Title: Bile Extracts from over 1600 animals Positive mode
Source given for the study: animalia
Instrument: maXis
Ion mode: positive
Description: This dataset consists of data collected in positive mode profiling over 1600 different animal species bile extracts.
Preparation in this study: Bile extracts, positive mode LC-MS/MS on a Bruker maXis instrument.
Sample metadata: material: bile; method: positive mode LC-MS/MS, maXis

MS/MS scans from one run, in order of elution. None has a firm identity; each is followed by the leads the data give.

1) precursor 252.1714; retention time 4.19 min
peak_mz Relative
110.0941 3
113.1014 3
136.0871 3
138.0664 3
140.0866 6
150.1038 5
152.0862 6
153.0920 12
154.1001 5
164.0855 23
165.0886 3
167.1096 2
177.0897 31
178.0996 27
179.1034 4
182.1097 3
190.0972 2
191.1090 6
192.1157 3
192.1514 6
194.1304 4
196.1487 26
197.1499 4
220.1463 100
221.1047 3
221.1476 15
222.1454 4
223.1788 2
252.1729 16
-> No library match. Formula: undetermined. Losses from the precursor: CH4O to 220.1463. Fragments with one fitting formula: 153.0920 C9H13O2+.

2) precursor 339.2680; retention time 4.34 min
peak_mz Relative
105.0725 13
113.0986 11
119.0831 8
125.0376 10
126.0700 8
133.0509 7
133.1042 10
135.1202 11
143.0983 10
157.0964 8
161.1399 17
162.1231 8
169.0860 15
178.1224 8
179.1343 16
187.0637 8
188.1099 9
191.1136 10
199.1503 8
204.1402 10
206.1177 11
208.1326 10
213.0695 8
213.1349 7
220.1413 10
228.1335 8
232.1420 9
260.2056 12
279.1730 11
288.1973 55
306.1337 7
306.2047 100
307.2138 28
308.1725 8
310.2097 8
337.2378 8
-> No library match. Formula: undetermined.

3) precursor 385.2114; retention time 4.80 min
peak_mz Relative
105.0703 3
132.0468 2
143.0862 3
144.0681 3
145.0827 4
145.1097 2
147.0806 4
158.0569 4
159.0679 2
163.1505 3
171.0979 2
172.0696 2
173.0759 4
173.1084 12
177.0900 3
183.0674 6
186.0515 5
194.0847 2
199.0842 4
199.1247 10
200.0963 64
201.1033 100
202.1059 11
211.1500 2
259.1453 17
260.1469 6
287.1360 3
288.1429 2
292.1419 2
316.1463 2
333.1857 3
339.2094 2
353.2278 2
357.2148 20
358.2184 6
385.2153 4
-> Tentative composition C22H29N2O4+.
Peaks:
- 173.1084 = C11H13N2+
- 201.1033 = C12H13N2O+
- 259.1453 = C15H19N2O2+
- 385.2153 = precursor
